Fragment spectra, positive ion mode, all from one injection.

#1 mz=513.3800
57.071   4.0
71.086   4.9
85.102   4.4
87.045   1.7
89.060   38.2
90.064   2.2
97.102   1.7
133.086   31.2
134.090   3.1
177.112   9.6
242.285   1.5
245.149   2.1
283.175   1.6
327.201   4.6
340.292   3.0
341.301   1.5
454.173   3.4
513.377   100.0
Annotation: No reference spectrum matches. Tentative formulas, best first: C29H53O7+ (66% of fragment height). If right, neutral C29H52O7, [M+H]+. Assuming C29H53O7+: fragment formulas: 283.175 C12H27O7+, 97.102 C7H13+, 87.045 C4H7O2+, 85.102 C6H13+, 71.086 C5H11+, 57.071 C4H9+. Observed at 1185 s.

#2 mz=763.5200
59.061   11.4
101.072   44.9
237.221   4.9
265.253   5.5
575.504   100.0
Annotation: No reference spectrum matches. No confident formula. Low-mass fragments fit 101.072 C4H9N2O+, 59.061 C2H7N2+. Observed at 1185 s.

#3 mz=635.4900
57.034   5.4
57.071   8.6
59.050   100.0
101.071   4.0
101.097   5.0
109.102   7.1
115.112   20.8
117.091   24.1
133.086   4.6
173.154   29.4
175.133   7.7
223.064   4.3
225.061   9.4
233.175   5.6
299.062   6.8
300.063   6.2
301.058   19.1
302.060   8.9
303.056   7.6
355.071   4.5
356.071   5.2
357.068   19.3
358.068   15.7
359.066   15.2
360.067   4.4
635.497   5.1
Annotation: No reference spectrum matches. No confident formula. Low-mass fragments fit 109.102 C8H13+, 101.097 C6H13O+, 59.050 C3H7O+, 57.071 C4H9+, 57.034 C3H5O+. Observed at 1186 s.

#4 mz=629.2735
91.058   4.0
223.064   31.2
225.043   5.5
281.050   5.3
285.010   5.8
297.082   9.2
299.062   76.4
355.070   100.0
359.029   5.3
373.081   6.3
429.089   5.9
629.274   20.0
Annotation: Reads as siloxane background ion. Observed at 1186 s.

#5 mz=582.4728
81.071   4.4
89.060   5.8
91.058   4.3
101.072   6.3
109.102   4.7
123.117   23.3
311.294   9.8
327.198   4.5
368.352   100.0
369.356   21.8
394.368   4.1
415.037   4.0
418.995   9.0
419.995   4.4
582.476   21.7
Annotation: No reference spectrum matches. No confident formula. Low-mass fragments fit 123.117 C9H15+, 101.072 C4H9N2O+, 89.060 C4H9O2+. Observed at 1187 s.

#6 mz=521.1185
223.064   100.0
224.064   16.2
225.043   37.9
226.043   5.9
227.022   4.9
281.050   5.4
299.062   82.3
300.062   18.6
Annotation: Reads as siloxane background ion. Observed at 1188 s.

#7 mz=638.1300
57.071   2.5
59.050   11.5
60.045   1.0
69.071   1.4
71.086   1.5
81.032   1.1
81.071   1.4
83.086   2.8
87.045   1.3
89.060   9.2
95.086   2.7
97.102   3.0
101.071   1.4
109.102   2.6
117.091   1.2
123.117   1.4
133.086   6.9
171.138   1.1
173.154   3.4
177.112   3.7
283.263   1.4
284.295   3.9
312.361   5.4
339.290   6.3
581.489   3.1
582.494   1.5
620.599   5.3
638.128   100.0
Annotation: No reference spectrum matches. No confident formula. Low-mass fragments fit 123.117 C9H15+, 117.091 C6H13O2+, 109.102 C8H13+, 101.071 C4H9N2O+, 97.102 C7H13+, 95.086 C7H11+, 89.060 C4H9O2+, 87.045 C4H7O2+, 83.086 C6H11+, 81.071 C6H9+, 71.086 C5H11+, 69.071 C5H9+, 60.045 C2H6NO+, 59.050 C3H7O+, 57.071 C4H9+. Possible markers: 89.060 (polyethylene glycol unit). Observed at 1189 s.

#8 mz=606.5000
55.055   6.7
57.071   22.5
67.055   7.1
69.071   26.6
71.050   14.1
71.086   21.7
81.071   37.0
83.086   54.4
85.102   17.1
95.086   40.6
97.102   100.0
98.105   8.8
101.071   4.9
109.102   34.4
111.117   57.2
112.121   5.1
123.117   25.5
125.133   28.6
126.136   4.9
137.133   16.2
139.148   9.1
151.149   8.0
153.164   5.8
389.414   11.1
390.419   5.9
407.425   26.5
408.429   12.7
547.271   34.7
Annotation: Best ion formula, uncertain: C34H69O8+. What was isolated is the M+1 isotope of that ion. Observed at 1190 s.

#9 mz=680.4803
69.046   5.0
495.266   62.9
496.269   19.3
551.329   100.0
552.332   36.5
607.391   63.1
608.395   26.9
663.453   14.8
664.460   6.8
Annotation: [M+NH4]+ of C42H63O4P, probably Tris(2,4-di-tert-butylphenyl)phosphate, CC(C)(C)c1ccc(OP(=O)(Oc2ccc(C(C)(C)C)cc2C(C)(C)C)Oc2ccc(C(C)(C)C)cc2C(C)(C)C)c(C(C)(C)C)c1. Class: Organic phosphoric acids and derivatives. Observed at 1190 s.
Fragment ions: 607.391 C38H56O4P+ (loss of C4H11N); 551.329 C34H48O4P+; 495.266 C30H40O4P+
Chance of each structure for C42H63O4P [M+NH4]+: Tris(2,4-di-tert-butylphenyl)phosphate, CC(C)(C)c1ccc(OP(=O)(Oc2ccc(C(C)(C)C)cc2C(C)(C)C)Oc2ccc(C(C)(C)C)cc2C(C)(C)C)c(C(C)(C)C)c1: 0.79; not listed: 0.21

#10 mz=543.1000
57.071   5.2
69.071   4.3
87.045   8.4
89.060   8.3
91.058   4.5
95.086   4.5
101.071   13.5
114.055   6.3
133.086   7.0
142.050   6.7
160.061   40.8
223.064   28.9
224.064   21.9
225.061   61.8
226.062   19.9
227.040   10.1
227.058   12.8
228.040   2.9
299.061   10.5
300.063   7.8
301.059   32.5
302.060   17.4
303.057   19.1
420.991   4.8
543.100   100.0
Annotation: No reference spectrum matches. No confident formula. Low-mass fragments fit 142.050 C6H8NO3+, 114.055 C5H8NO2+, 101.071 C4H9N2O+, 95.086 C7H11+, 89.060 C4H9O2+, 87.045 C4H7O2+, 69.071 C5H9+, 57.071 C4H9+. Observed at 1192 s.

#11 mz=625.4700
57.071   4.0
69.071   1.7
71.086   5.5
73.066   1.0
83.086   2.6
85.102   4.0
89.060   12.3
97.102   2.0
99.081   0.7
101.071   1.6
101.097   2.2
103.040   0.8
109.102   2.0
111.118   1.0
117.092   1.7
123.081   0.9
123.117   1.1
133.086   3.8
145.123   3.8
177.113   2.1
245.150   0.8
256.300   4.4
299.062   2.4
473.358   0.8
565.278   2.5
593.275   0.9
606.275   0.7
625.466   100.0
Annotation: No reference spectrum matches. No confident formula. Low-mass fragments fit 123.117 C9H15+, 123.081 C8H11O+, 117.092 C6H13O2+, 111.118 C8H15+, 109.102 C8H13+, 103.040 C4H7O3+, 101.097 C6H13O+, 101.071 C4H9N2O+, 99.081 C6H11O+, 97.102 C7H13+, 89.060 C4H9O2+, 85.102 C6H13+, 83.086 C6H11+, 73.066 C4H9O+, 71.086 C5H11+, 69.071 C5H9+, 57.071 C4H9+. Possible markers: 89.060 (polyethylene glycol unit). Observed at 1193 s.

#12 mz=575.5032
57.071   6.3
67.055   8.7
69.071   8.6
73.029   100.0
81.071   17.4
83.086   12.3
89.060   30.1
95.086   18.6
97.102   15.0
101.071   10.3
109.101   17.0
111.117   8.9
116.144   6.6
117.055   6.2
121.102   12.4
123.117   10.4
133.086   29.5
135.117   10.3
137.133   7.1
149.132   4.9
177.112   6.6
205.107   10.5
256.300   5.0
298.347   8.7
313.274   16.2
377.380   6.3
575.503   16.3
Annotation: Best ion formula, uncertain: C37H67O4+. Observed at 1194 s.
Fragment ions: 575.503 precursor; 377.380 C26H49O+; 313.274 C19H37O3+; 149.132 C11H17+; 137.133 C10H17+; 135.117 C10H15+; 123.117 C9H15+; 121.102 C9H13+; 117.055 C5H9O3+; 111.117 C8H15+; 109.101 C8H13+; 97.102 C7H13+; 95.086 C7H11+; 83.086 C6H11+; 81.071 C6H9+; 73.029 C3H5O2+; 69.071 C5H9+; 67.055 C5H7+; 57.071 C4H9+

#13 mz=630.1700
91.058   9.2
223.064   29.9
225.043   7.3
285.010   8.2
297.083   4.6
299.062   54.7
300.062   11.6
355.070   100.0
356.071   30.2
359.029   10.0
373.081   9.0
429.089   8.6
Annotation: Reads as siloxane background ion. Observed at 1195 s.

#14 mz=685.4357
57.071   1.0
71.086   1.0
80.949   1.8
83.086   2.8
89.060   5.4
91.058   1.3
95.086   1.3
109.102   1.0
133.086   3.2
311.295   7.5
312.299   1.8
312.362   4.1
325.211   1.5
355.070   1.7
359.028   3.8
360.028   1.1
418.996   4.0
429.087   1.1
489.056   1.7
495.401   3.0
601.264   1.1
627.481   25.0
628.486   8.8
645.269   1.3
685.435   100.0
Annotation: Ion formula C42H63NaO4P+; adduct and structure open. Another ion of the same compound would help confirm this. Observed at 1196 s.

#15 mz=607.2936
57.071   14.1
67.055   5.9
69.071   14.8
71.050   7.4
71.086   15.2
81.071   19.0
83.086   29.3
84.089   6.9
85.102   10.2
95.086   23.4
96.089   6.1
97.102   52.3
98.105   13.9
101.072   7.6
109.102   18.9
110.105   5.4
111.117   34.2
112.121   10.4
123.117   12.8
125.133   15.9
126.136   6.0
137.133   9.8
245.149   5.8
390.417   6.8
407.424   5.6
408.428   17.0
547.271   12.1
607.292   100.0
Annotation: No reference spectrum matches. Tentative formulas, best first: C35H43O9+ (79% of fragment height). Low-mass fragments fit 137.133 C10H17+, 125.133 C9H17+, 123.117 C9H15+, 111.117 C8H15+, 109.102 C8H13+, 101.072 C4H9N2O+, 97.102 C7H13+, 95.086 C7H11+, 85.102 C6H13+, 83.086 C6H11+, 81.071 C6H9+, 71.086 C5H11+, 71.050 C4H7O+, 69.071 C5H9+, 67.055 C5H7+, 57.071 C4H9+. Observed at 1196 s.

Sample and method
Organism: Nostoc punctiforme
Mass spectrometer: Q Exactive
Preparation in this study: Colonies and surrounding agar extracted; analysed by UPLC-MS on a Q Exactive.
Genotype: wild type
Strain: ATCC 29133 (PCC 73102)
Extract: colony and surrounding agar
Data set: Nostoc punctiforme ATCC 29133
